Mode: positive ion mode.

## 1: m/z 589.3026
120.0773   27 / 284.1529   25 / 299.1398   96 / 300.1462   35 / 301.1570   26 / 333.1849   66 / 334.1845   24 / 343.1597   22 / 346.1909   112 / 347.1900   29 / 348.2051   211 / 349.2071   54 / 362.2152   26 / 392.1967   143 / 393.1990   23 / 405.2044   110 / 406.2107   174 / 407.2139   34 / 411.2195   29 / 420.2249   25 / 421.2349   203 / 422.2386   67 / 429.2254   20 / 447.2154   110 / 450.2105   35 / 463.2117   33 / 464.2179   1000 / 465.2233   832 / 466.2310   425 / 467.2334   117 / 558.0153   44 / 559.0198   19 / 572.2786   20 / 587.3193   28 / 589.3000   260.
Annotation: Ion C33H41N4O6+, likely [M+H]+ of C33H40N4O6; structure open. Likely class: Tetrapyrroles and derivatives. Observed at 277 s.
Candidates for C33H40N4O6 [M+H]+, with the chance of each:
  CC=C1C(=CC2=NC(=Cc3[nH]c(CC4NC(=O)C(CC)=C4C)c(C)c3CCC(=O)O)C(CCC(=O)O)=C2C)NC(=O)C1C (in silico) (13%)
  something else (87%)
Peaks:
  589.3000 C33H41N4O6+ precursor
  466.2310 C26H32N3O5+
  465.2233 C28H33O6+
  464.2179 C31H30NO3+
  447.2154 C28H31O5+
  406.2107 C24H28N3O3+
  405.2044 C26H29O4+
  348.2051 C22H26N3O+

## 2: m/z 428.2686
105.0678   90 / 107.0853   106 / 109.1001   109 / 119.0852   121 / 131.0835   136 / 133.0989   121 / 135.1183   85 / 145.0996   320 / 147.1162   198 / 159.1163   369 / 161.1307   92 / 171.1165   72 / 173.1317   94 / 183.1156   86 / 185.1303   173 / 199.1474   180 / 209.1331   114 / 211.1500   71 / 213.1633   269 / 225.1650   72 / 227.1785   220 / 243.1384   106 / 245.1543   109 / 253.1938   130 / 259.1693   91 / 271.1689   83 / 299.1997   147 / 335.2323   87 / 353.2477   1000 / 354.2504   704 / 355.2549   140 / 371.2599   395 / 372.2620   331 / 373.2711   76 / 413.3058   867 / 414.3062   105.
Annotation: By mass alone: 173.1317 C13H17+, 171.1165 C13H15+, 159.1163 C12H15+, 147.1162 C11H15+, 145.0996 C11H13+, 119.0852 C9H11+, 109.1001 C8H13+, 107.0853 C8H11+. No confident formula. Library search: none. Observed at 281 s.

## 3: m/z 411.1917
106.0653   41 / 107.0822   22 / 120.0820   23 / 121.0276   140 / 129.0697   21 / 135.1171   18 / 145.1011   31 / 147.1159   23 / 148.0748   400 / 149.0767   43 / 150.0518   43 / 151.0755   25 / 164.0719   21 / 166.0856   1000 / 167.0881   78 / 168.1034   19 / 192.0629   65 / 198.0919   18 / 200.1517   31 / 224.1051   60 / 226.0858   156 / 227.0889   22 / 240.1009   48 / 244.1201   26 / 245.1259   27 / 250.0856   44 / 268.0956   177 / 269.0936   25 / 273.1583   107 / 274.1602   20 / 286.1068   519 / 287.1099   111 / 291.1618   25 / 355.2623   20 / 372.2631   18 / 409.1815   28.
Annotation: Ion C23H27N2O5+, likely [M+H]+ of C23H26N2O5; structure open. Likely class: Benzene and substituted derivatives. Observed at 275 s.
Peaks:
  286.1068 C16H16NO4+
  273.1583 C16H21N2O2+
  268.0956 C16H14NO3+
  250.0856 C16H12NO2+
  240.1009 C15H14NO2+
  226.0858 C14H12NO2+
  224.1051 C15H14NO+
  166.0856 C9H12NO2+
  148.0748 C9H10NO+
  121.0276 C7H5O2+
  106.0653 C7H8N+

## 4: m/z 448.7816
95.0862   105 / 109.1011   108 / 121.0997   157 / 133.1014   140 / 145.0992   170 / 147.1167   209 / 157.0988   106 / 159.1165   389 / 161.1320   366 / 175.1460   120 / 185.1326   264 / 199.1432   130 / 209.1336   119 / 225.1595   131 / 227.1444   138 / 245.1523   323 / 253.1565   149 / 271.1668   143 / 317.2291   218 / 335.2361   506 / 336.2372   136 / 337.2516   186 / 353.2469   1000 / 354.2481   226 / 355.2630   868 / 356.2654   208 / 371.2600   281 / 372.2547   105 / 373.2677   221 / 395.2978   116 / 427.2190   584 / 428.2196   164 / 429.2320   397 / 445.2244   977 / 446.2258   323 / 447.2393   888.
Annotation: By mass alone: 161.1320 C12H17+, 159.1165 C12H15+, 147.1167 C11H15+, 121.0997 C9H13+, 109.1011 C8H13+. No confident formula. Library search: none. Observed at 292 s.

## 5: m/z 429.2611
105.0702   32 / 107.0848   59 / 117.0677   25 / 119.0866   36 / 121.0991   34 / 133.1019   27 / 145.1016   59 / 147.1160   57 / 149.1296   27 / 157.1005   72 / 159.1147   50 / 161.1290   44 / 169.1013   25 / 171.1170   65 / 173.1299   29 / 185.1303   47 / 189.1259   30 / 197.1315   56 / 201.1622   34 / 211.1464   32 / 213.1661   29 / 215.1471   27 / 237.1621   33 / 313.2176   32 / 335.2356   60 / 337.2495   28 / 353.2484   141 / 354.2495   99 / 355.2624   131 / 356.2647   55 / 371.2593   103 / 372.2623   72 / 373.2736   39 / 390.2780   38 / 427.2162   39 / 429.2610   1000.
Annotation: The ion is C24H38NaO5+. Observed at 295 s.
Peaks:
  429.2610 C24H38NaO5+ precursor
  355.2624 C24H35O2+
  354.2495 C22H35NaO2+•
  335.2356 C24H31O+
  211.1464 C16H19+
  201.1622 C15H21+
  197.1315 C15H17+
  189.1259 C13H17O+
  157.1005 C12H13+
  147.1160 C11H15+
  107.0848 C8H11+
  105.0702 C8H9+

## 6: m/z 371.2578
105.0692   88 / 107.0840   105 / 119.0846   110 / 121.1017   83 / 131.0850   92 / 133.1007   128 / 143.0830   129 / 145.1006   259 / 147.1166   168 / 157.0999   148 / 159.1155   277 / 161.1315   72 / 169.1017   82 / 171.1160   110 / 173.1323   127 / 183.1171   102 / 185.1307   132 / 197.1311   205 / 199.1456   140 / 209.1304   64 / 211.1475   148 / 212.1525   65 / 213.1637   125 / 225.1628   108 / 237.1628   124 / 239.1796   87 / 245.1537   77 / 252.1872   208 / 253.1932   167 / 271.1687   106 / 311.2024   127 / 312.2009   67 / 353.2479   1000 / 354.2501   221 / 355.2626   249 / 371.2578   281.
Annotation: Ion C24H35O3+, likely [M+H-2H2O]+ of C24H38O5; structure open. Likely class: Steroids and steroid derivatives. Observed at 301 s.
Candidates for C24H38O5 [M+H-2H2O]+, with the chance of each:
  CC(CCC(=O)O)C1CCC2C3C(=CC(O)C12C)C1(C)CCC(O)CC1CC3O (12%)
  CC(CCC(=O)O)C1CCC2C3C(=O)C(O)C4CC(O)CCC4(C)C3CCC12C (10%)
  CC(CCC(=O)O)C1CCC2C3C(O)C=C4CC(O)CCC4(C)C3C(O)CC12C (3%)
  something else (75%)
Peaks:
  371.2578 C24H35O3+ precursor
  271.1687 C18H23O2+
  253.1932 C19H25+
  237.1628 C18H21+
  225.1628 C17H21+
  211.1475 C16H19+
  209.1304 C16H17+
  197.1311 C15H17+
  185.1307 C14H17+
  173.1323 C13H17+
  171.1160 C13H15+
  161.1315 C12H17+
  159.1155 C12H15+
  157.0999 C12H13+
  147.1166 C11H15+
  145.1006 C11H13+
  133.1007 C10H13+
  131.0850 C10H11+
  119.0846 C9H11+
  107.0840 C8H11+
  105.0692 C8H9+

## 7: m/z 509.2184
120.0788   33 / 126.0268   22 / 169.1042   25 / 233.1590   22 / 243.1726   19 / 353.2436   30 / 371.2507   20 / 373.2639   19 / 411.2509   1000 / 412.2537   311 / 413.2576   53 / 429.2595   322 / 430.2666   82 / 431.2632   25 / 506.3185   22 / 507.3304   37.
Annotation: Tentative composition C24H38NaO8S+. This ion alone may not settle the call. Observed at 268 s.

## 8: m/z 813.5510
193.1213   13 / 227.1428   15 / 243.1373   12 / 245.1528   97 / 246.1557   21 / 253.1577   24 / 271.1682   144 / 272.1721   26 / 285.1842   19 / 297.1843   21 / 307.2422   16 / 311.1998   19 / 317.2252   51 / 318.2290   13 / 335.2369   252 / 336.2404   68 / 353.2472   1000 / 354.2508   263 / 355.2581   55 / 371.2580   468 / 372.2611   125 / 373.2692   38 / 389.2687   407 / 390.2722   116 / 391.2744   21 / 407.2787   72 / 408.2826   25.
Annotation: The ion is C48H77O10+. A better scan would help confirm this. Observed at 294 s.

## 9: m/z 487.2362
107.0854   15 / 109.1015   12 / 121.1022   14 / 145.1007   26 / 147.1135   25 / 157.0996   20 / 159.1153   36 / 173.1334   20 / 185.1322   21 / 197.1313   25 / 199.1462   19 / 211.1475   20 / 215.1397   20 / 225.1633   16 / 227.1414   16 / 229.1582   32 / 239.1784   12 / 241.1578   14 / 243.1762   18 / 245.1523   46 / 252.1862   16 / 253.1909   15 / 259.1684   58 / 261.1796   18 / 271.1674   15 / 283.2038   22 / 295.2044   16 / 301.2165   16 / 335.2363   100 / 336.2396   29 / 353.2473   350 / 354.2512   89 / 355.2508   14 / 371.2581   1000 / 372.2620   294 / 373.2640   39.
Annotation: Tentative composition C24H39O8S+. Likely class: Steroids and steroid derivatives. Observed at 267 s.
Candidates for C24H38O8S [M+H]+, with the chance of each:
  CC(CCC(=O)O)C1CCC2C3C(OS(=O)(=O)O)CC4CC(=O)CCC4(C)C3CC(O)C12C (22%)
  CC(CCC(=O)O)C1CCC2C3C(O)C=C4CC(OS(=O)(=O)O)CCC4(C)C3CC(O)C12C (in silico) (3%)
  something else (75%)
Peaks:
  371.2581 C21H39O3S+
  353.2473 C21H37O2S+
  259.1684 C17H23O2+
  245.1523 C16H21O2+

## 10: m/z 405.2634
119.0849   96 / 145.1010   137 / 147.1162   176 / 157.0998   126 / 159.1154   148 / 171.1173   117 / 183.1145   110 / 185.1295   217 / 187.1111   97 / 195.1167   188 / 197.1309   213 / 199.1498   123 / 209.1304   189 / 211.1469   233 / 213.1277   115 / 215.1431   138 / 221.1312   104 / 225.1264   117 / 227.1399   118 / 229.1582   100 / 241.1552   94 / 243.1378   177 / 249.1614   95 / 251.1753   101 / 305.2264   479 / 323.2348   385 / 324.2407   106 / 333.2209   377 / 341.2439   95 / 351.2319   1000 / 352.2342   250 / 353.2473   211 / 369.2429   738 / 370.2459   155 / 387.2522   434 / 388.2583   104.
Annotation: The ion is C24H37O5+. A better scan would help confirm this. Observed at 279 s.

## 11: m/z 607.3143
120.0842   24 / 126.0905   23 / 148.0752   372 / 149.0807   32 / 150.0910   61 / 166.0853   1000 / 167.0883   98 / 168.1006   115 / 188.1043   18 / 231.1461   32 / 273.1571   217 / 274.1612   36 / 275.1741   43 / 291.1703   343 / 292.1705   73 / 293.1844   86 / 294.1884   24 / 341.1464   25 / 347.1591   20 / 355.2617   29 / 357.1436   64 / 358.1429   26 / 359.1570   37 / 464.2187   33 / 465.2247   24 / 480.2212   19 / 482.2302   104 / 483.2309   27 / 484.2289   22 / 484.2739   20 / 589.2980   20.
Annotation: Ion C33H43N4O7+, likely [M+H]+ of C33H42N4O7; structure open. Likely class: Tetrapyrroles and derivatives. Observed at 286 s.
Peaks:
  482.2302 C31H32NO4+
  357.1436 C19H21N2O5+
  293.1844 C16H25N2O3+
  291.1703 C19H21N3+•
  275.1741 C16H23N2O2+
  273.1571 C16H21N2O2+
  168.1006 C9H14NO2+
  166.0853 C9H12NO2+
  150.0910 C9H12NO+
  148.0752 C9H10NO+

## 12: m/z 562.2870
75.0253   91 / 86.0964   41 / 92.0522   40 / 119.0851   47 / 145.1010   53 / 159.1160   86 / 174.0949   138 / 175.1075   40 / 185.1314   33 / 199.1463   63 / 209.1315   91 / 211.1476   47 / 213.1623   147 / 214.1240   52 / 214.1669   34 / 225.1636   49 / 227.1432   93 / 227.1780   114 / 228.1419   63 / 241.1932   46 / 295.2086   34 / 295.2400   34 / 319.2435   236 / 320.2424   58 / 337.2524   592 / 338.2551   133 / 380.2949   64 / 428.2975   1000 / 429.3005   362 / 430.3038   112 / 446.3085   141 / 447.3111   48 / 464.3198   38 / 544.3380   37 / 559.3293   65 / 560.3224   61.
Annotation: Tentative composition C27H48NO7S2+. A better scan would help confirm this. Observed at 283 s.
Candidates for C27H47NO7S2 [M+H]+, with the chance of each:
  CSCCNC(=O)CCC(C)C1CCC2C3C(O)CC4CC(OS(=O)(=O)O)CCC4(C)C3CC(O)C12C (in silico) (8%)
  CSCCNC(=O)CCC(C)C1CCC2C3C(OS(=O)(=O)O)CC4CC(O)CCC4(C)C3CC(O)C12C (in silico) (3%)
  something else (89%)
Peaks:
  380.2949 C23H42NOS+
  337.2524 C21H37OS+
  319.2435 C21H35S+
  241.1932 C18H25+
  227.1780 C17H23+
  225.1636 C17H21+
  214.1240 C11H20NOS+
  213.1623 C16H21+
  211.1476 C16H19+
  209.1315 C16H17+
  199.1463 C15H19+
  159.1160 C12H15+
  145.1010 C11H13+
  119.0851 C9H11+
  92.0522 C3H10NS+
  86.0964 C5H12N+
  75.0253 C3H7S+

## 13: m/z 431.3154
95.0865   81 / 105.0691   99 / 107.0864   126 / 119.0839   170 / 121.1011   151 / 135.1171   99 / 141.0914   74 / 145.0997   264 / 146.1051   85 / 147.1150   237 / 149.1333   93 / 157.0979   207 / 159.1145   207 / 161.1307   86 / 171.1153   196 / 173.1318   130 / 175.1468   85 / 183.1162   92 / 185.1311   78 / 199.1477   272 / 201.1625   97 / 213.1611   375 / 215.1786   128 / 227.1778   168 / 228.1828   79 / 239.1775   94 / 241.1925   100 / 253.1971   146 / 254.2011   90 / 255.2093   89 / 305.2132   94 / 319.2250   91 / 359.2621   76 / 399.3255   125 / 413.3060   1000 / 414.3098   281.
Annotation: The ion is C27H43O4+. A better scan would help confirm this. Observed at 281 s.

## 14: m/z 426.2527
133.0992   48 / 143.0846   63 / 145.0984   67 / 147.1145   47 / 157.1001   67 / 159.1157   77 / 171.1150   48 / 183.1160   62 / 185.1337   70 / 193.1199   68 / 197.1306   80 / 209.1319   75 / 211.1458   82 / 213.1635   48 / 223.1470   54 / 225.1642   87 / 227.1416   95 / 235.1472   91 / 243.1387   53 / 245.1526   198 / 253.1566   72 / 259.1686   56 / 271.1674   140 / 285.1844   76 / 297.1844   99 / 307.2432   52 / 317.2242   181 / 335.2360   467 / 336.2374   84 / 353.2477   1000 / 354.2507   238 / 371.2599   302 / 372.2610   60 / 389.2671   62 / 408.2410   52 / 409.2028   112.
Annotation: By mass alone: 159.1157 C12H15+, 157.1001 C12H13+, 143.0846 C11H11+. No confident formula. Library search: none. Observed at 294 s.

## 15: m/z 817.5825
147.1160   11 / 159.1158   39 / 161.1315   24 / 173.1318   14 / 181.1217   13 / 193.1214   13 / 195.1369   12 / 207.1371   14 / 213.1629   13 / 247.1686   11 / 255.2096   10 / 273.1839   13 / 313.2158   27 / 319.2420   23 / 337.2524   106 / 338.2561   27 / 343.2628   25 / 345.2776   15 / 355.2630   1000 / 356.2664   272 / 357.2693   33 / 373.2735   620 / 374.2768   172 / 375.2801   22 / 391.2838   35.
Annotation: The ion is C48H81O10+. A better scan would help confirm this. Observed at 287 s.

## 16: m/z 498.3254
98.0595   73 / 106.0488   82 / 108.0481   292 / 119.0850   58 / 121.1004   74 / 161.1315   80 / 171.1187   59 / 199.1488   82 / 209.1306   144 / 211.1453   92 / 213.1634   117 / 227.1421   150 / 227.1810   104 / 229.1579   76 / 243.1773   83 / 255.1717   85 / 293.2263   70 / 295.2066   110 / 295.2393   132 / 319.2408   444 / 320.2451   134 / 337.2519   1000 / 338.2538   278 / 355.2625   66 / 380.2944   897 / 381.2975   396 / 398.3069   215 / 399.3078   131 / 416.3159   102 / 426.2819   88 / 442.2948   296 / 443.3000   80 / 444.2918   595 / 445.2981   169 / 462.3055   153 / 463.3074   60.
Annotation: [M+H]+ of C27H47NO5S, probably CC(CCC(=O)NCCS(C)=O)C1CCC2C3C(O)CC4CC(O)CCC4(C)C3CC(O)C12C. Likely class: Steroids and steroid derivatives. Observed at 278 s.
Candidates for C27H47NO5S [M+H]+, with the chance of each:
  CC(CCC(=O)NCCS(C)=O)C1CCC2C3C(O)CC4CC(O)CCC4(C)C3CC(O)C12C (73%)
  something else (27%)
Peaks:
  444.2918 C27H42NO2S+
  442.2948 C24H44NO4S+
  426.2819 C27H40NOS+
  416.3159 C23H46NO3S+
  399.3078 C23H43O5+
  398.3069 C23H44NO2S+
  355.2625 C24H35O2+
  337.2519 C24H33O+
  319.2408 C24H31+
  295.2066 C18H31OS+
  255.1717 C18H23O+
  243.1773 C14H27OS+
  229.1579 C16H21O+
  227.1810 C14H27S+
  227.1421 C16H19O+
  213.1634 C16H21+
  209.1306 C16H17+
  171.1187 C10H19S+
  161.1315 C12H17+
  121.1004 C9H13+
  119.0850 C9H11+
  108.0481 C3H10NOS+
  106.0488 C3H8NO3+
  98.0595 C5H8NO+

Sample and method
Sample origin: Mus musculus
Acquired on: impact
Method: C18 RP-UHPLC, Bruker Maxis Impact, positive mode LC-MS/MS
MassIVE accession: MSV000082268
